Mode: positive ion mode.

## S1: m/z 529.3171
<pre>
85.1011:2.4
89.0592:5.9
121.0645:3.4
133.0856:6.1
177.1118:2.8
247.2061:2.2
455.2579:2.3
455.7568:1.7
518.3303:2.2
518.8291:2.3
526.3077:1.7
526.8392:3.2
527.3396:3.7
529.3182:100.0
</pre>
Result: Tentative composition C31H45O7+. This scan alone may not settle the call. RT 6.2 min.

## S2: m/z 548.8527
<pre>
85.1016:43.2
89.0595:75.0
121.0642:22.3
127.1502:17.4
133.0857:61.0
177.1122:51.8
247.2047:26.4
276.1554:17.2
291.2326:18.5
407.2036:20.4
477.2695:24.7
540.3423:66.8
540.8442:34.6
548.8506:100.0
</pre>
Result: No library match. Formula: undetermined. Fragments with one fitting formula: 89.0595 C4H9O2+, 85.1016 C6H13+. RT 6.2 min.

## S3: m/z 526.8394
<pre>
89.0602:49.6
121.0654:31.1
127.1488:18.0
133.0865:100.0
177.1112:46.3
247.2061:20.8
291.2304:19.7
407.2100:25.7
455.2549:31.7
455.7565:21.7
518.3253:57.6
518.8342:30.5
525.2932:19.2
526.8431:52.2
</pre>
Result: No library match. Formula: undetermined. Fragments with one fitting formula: 133.0865 C6H13O3+, 127.1488 C9H19+, 121.0654 C8H9O+, 89.0602 C4H9O2+. RT 6.2 min.

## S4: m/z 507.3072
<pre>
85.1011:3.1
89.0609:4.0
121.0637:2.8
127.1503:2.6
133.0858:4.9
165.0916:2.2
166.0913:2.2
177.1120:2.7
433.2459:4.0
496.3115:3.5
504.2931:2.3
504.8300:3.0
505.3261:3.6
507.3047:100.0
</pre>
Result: Tentative composition C30H44NaO5+. RT 6.2 min.

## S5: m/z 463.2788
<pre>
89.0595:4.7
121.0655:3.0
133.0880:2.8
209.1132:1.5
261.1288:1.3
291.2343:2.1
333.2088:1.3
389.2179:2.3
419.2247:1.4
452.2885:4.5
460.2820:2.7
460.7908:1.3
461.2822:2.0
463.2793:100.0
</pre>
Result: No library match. Formula: undetermined. Fragments with one fitting formula: 121.0655 C8H9O+, 89.0595 C4H9O2+. RT 6.2 min.

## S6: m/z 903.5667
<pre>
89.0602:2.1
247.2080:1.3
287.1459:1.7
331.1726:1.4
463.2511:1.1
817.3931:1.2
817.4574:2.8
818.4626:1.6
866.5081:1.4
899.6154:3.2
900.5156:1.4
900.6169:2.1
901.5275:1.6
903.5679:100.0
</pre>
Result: Tentative composition C45H84NaO16+. Another ion of the same compound would help confirm this. RT 6.3 min.

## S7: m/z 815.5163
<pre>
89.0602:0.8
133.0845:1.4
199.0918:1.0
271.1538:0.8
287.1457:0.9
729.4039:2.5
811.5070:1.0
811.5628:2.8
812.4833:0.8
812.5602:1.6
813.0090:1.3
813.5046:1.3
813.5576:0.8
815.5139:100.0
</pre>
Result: Tentative composition C41H76NaO14+. Another ion of the same compound would help confirm this. RT 6.3 min.

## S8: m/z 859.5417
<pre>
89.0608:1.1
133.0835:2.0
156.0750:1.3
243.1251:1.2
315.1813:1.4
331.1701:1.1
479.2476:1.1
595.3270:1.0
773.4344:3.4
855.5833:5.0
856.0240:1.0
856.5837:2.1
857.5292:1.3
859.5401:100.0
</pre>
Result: Tentative composition C43H80NaO15+. This scan alone may not settle the call. RT 6.3 min.

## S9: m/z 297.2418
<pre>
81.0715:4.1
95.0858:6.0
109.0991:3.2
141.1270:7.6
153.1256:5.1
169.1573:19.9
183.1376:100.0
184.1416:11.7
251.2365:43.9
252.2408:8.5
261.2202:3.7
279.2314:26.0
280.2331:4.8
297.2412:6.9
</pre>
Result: Likely formula C18H32O3 ([M+H]+, ion C18H33O3+). Confidence 0.90. RT 6.3 min.
Peak assignments: 297.2412: C18H33O3+ (precursor) | 279.2314: C18H31O2+ | 251.2365: C17H31O+ | 183.1376: C11H19O2+ | 141.1270: C9H17O+ | 95.0858: C7H11+

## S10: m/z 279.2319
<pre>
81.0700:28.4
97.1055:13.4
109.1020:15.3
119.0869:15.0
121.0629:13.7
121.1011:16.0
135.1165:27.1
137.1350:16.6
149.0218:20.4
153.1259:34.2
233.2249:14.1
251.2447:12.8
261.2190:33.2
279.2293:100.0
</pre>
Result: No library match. Formula: undetermined. Fragments with one fitting formula: 135.1165 C10H15+, 121.1011 C9H13+, 109.1020 C8H13+, 81.0700 C6H9+. RT 6.3 min.

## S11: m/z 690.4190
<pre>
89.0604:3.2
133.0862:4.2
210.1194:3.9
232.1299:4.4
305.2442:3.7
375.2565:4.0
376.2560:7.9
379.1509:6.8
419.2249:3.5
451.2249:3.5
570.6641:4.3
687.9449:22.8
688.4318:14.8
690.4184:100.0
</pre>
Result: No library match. Formula: undetermined. Fragments with one fitting formula: 133.0862 C6H13O3+, 89.0604 C4H9O2+. RT 6.3 min.

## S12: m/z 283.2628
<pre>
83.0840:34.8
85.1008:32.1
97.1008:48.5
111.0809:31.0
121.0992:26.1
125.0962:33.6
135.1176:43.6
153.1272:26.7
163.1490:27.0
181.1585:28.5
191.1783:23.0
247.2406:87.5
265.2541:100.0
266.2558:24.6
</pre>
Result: Likely formula C18H34O2 ([M+H]+, ion C18H35O2+). Confidence 0.80. RT 6.4 min.
Peak assignments: 247.2406: C18H31+ | 181.1585: C12H21O+ | 153.1272: C10H17O+ | 135.1176: C10H15+ | 125.0962: C8H13O+ | 111.0809: C7H11O+ | 97.1008: C7H13+ | 85.1008: C6H13+

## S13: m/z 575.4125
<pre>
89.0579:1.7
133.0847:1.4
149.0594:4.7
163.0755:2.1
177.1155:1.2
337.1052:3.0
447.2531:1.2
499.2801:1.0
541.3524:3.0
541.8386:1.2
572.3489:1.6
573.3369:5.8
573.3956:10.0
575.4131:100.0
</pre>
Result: The ion is C29H60NaO9+. Another ion of the same compound would help confirm this. RT 6.4 min.

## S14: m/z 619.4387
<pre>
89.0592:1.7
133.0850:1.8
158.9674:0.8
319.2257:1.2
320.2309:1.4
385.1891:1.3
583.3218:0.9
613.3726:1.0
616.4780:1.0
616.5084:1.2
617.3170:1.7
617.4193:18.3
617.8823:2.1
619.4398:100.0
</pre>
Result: The ion is C31H64NaO10+. Another ion of the same compound would help confirm this. RT 6.4 min.

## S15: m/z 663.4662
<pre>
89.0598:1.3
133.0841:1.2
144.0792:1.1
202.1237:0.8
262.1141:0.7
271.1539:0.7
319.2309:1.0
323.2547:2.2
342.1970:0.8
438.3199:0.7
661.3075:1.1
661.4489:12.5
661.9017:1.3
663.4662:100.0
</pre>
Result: Tentative composition C33H68NaO11+. Another ion of the same compound would help confirm this. RT 6.4 min.

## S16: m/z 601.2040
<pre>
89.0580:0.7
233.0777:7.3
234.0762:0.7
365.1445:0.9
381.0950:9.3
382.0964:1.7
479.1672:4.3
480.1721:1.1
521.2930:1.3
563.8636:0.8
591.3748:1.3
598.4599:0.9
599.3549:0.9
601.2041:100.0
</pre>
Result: Tentative composition C32H34NaO10+. This scan alone may not settle the call. Confidence 0.73. RT 6.4 min.
Peak assignments: 601.2041: C32H34NaO10+ (precursor) | 365.1445: C15H25O10+ | 233.0777: C11H14NaO4+

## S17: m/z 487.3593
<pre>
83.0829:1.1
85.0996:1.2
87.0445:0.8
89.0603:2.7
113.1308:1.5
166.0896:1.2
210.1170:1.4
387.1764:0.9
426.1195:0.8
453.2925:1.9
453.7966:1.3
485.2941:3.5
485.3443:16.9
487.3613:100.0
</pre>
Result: Tentative composition C25H52NaO7+. Another ion of the same compound would help confirm this. RT 6.4 min.

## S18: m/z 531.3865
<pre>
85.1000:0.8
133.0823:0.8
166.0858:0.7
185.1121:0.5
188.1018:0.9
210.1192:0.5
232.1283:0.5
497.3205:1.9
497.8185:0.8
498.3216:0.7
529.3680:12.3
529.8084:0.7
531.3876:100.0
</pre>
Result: Tentative composition C27H56NaO8+. Another ion of the same compound would help confirm this. RT 6.4 min.

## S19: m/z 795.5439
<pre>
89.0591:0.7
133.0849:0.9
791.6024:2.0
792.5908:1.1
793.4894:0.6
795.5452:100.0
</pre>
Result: The ion is C39H80NaO14+. Another ion of the same compound would help confirm this. RT 6.5 min.

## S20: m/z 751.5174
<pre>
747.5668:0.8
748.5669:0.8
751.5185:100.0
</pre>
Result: Tentative composition C37H76NaO13+. Another ion of the same compound would help confirm this. RT 6.5 min.

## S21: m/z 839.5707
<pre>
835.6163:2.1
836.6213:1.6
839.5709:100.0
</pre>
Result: Tentative composition C41H84NaO15+. Another ion of the same compound would help confirm this. RT 6.5 min.

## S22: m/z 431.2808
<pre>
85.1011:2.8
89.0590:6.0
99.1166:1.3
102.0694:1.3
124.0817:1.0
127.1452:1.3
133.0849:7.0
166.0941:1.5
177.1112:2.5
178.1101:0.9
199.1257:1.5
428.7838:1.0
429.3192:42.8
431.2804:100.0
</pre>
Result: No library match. Formula: undetermined. Fragments with one fitting formula: 89.0590 C4H9O2+, 85.1011 C6H13+. RT 6.5 min.

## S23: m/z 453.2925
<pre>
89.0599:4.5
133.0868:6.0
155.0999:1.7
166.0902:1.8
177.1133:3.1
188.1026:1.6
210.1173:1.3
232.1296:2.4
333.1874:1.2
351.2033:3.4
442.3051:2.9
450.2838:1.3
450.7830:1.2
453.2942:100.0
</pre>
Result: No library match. Formula: undetermined. Fragments with one fitting formula: 89.0599 C4H9O2+. RT 6.5 min.

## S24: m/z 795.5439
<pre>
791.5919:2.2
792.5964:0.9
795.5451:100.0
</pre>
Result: Tentative composition C39H80NaO14+. Another ion of the same compound would help confirm this. RT 6.6 min.

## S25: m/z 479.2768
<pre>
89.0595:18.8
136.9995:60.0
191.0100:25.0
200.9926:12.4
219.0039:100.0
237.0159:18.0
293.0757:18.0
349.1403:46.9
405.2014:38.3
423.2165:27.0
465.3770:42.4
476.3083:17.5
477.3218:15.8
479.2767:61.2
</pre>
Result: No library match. Formula: undetermined. Fragments with one fitting formula: 89.0595 C4H9O2+. RT 6.6 min.

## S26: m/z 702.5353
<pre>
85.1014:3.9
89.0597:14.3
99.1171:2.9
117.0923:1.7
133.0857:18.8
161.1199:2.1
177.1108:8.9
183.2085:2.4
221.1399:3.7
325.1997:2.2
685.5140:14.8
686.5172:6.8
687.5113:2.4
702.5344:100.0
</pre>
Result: Tentative composition C35H76NO12+. This scan alone may not settle the call. Confidence 0.73. RT 6.6 min.
Structure candidates for C35H72O12 [M+NH4]+, most likely first: CCCCCCCCCCCCCOCCOCCOCCOCCOCCOCCOCCOCCOCCOCCOCCO, p=0.13 | something else, p=0.87
Peak assignments: 702.5344: C35H76NO12+ (precursor) | 325.1997: C18H29O5+ | 221.1399: C13H19NO2+• | 161.1199: C11H15N+• | 133.0857: C6H13O3+ | 99.1171: C7H15+ | 89.0597: C4H9O2+ | 85.1014: C6H13+

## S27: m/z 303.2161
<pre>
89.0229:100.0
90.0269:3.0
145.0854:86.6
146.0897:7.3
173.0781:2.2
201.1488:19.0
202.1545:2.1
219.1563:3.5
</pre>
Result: Likely dibutyl 2-butoxybutanedioate, CCCCOC(=O)CC(OCCCC)C(=O)OCCCC (C16H30O5, [M+H]+). Confidence 0.72. RT 6.6 min.
Structure candidates for C16H30O5 [M+H]+, most likely first: dibutyl 2-butoxybutanedioate, CCCCOC(=O)CC(OCCCC)C(=O)OCCCC, p=0.72 | bis(2-methylpropyl) 2-(2-methylpropoxy)butanedioate, CC(C)COC(=O)CC(OCC(C)C)C(=O)OCC(C)C, p=0.03 | something else, p=0.25
Peak assignments: 201.1488: C11H21O3+ | 145.0854: C7H13O3+ | 89.0229: C3H5O3+

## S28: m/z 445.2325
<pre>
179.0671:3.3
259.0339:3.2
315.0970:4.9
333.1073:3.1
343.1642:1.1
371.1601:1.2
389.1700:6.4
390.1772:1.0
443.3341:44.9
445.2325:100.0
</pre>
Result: Tentative composition C20H39NaO7P+. RT 6.6 min.

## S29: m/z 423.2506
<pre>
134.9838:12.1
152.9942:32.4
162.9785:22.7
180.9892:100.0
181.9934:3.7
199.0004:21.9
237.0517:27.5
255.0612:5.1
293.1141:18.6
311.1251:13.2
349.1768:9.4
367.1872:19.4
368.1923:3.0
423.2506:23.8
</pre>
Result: Likely dibutyl 2-dibutoxyphosphorylbutanedioate, CCCCOC(=O)CC(C(=O)OCCCC)P(=O)(OCCCC)OCCCC (C20H39O7P, [M+H]+). Confidence 0.76. RT 6.6 min.
Structure candidates for C20H39O7P [M+H]+, most likely first: dibutyl 2-dibutoxyphosphorylbutanedioate, CCCCOC(=O)CC(C(=O)OCCCC)P(=O)(OCCCC)OCCCC, p=0.76 | something else, p=0.24
Peak assignments: 423.2506: C20H40O7P+ (precursor) | 367.1872: C16H32O7P+ | 349.1768: C16H30O6P+ | 311.1251: C12H24O7P+ | 293.1141: C12H22O6P+ | 255.0612: C8H16O7P+ | 237.0517: C8H14O6P+ | 199.0004: C4H8O7P+ | 180.9892: C4H6O6P+ | 162.9785: C4H4O5P+ | 152.9942: C3H6O5P+ | 134.9838: C3H4O4P+

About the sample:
Species: Homo sapiens
Mass spectrometer: maXis
Study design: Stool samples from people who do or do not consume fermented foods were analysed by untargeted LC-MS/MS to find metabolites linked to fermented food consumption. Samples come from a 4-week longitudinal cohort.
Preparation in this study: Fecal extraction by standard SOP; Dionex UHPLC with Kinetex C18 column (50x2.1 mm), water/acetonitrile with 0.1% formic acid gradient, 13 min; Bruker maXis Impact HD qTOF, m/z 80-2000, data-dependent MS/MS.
Material: feces
Project: Danone fermentation study
Keywords: fecal, fermentation, fermented foods
